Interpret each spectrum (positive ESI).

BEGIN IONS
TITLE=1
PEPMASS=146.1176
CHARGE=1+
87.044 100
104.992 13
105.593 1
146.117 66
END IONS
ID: Mass differences fit C3H9N to 87.044. The ion is C7H16NO2+. A better scan would help confirm this. Retention 6.8 min.

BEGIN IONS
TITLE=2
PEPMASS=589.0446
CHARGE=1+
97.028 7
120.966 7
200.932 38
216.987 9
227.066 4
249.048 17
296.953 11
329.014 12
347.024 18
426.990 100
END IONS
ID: Fragment formulas: 216.987 C5H7NaO6P+, 97.028 C5H5O2+. The ion is C15H24N2NaO17P2+. Retention 7.0 min.

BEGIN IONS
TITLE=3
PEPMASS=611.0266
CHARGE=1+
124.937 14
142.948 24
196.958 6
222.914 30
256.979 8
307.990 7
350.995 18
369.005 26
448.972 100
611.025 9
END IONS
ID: Reads as inorganic or metal-containing ion. Retention 7.0 min.

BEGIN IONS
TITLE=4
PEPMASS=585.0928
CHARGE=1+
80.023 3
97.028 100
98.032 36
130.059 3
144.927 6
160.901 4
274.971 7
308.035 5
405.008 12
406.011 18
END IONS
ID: Tentatively Uridine diphosphate glucose, O=c1nc(O)ccn1C1OC(COP(=O)(O)OP(=O)(O)OC2OC(CO)C(O)C(O)C2O)C(O)C1O or a related isomer (C15H24N2O17P2, [M+NH4]+). What was isolated is the M+1 isotope of that ion. Retention 7.0 min.

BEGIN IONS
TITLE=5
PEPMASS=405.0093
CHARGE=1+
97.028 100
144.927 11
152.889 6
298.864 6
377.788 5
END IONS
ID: [M+H]+ of C9H14N2O12P2; best candidate, uncertain: Uridine 5'-diphosphate, O=c1ccn(C2OC(COP(=O)(O)OP(=O)(O)O)C(O)C2O)c(=O)[nH]1. Class: Pyrimidine nucleotides. Retention 7.0 min.
Ranked candidates for C9H14N2O12P2 [M+H]+: Uridine 5'-diphosphate, O=c1ccn(C2OC(COP(=O)(O)OP(=O)(O)O)C(O)C2O)c(=O)[nH]1, p=0.62 | O=c1ccn(C2OC(COP(=O)(O)O)C(OP(=O)(O)O)C2O)c(=O)[nH]1, p=0.12 | O=c1cc(P(=O)(O)O)n(C2OC(COP(=O)(O)O)C(O)C2O)c(=O)[nH]1, p=0.05 | not listed, p=0.21

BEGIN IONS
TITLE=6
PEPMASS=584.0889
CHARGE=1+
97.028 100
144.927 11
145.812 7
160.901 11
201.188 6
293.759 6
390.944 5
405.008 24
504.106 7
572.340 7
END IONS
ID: Tentatively Uridine diphosphate glucose, O=c1nc(O)ccn1C1OC(COP(=O)(O)OP(=O)(O)OC2OC(CO)C(O)C(O)C2O)C(O)C1O or a related isomer (C15H24N2O17P2, [M+NH4]+). Retention 7.1 min.
Ranked candidates for C15H24N2O17P2 [M+NH4]+: Uridine diphosphate glucose, O=c1nc(O)ccn1C1OC(COP(=O)(O)OP(=O)(O)OC2OC(CO)C(O)C(O)C2O)C(O)C1O, p=0.43 | O=c1ccn(C2OC(COP(=O)(O)OP(=O)(O)OC3OC(C(O)CO)C(O)C3O)C(O)C2O)c(=O)[nH]1, p=0.08 | O=c1ccn(C2OC(COP(=O)(O)OP(=O)(O)OC3C(O)C(O)C(O)C(O)C3O)C(O)C2O)c(=O)[nH]1, p=0.05 | O=c1ccn(C2OC(COP(=O)(OC3OC(CO)C(O)C(O)C3O)OP(=O)(O)O)C(O)C2O)c(=O)[nH]1, p=0.04 | O=c1ccn(C2OC(COP(=O)(O)OP(=O)(O)OCC3(O)OC(CO)C(O)C3O)C(O)C2O)c(=O)[nH]1, p=0.04 | not listed, p=0.36

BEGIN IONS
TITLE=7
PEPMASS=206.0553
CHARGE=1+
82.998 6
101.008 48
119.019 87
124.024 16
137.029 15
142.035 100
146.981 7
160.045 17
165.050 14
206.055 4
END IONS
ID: Ion formula probably C5H14NNaO4P+. Much of the strong signal is not assigned to this ion. Retention 7.7 min.

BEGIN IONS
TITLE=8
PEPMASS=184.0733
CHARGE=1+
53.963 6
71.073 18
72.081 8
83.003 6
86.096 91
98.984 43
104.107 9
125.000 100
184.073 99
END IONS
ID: Mass differences fit C3H9N to 125.000, H3PO4 to 86.096. Fragments: 125.000 C2H6O4P+, 104.107 C5H14NO+, 98.984 H4O4P+, 86.096 C5H12N+. The ion is C5H15NO4P+. Retention 7.9 min.
Ranked candidates for C5H14NO4P [M]+: Phosphocholine, C[N+](C)(C)CCOP(=O)([O-])O, p=0.48 | not listed, p=0.52

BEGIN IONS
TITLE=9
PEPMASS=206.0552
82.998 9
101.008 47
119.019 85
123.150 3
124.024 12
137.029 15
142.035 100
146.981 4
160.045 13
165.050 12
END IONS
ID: Ion formula probably C5H14NNaO4P+. Much of the strong signal is not assigned to this ion. Retention 8.4 min.

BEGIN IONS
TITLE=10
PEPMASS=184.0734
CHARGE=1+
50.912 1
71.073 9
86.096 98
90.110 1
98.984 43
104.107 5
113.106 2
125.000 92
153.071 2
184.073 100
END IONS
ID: Mass differences fit C3H9N to 125.000, H3PO4 to 86.096. Likely Phosphocholine, C[N+](C)(C)CCOP(=O)([O-])O (C5H15NO4P, [M]+). Retention 8.6 min.
Ranked candidates for C5H14NO4P [M]+: Phosphocholine, C[N+](C)(C)CCOP(=O)([O-])O, p=0.76 | not listed, p=0.24

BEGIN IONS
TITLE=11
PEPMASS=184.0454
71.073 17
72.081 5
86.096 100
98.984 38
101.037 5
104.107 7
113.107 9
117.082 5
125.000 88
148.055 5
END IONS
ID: No confident formula. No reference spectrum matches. Retention 9.2 min.

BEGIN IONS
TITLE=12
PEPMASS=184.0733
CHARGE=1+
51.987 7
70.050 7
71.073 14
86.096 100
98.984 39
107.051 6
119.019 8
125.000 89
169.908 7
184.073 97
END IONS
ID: Mass differences fit C3H9N to 125.000, H3PO4 to 86.096. Fragment formulas: 125.000 C2H6O4P+, 98.984 H4O4P+, 86.096 C5H12N+. Likely Phosphocholine, C[N+](C)(C)CCOP(=O)([O-])O (C5H15NO4P, [M]+). Retention 9.3 min.
Ranked candidates for C5H14NO4P [M]+: Phosphocholine, C[N+](C)(C)CCOP(=O)([O-])O, p=0.74 | not listed, p=0.26

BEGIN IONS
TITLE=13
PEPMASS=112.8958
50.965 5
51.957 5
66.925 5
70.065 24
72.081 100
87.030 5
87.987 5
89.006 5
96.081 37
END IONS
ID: No confident formula. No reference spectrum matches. Retention 12.5 min.

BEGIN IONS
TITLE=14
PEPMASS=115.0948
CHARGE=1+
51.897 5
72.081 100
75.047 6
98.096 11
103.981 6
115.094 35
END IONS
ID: [M+H]+ of C6H11NO; best candidate, uncertain: Caprolactam, OC1=NCCCCC1. What was isolated is the M+1 isotope of that ion. Retention 14.8 min.

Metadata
Acquired on: Thermo Fusion
This injection: run type: standard; material: metabolite standards; method: positive ion mode
Study: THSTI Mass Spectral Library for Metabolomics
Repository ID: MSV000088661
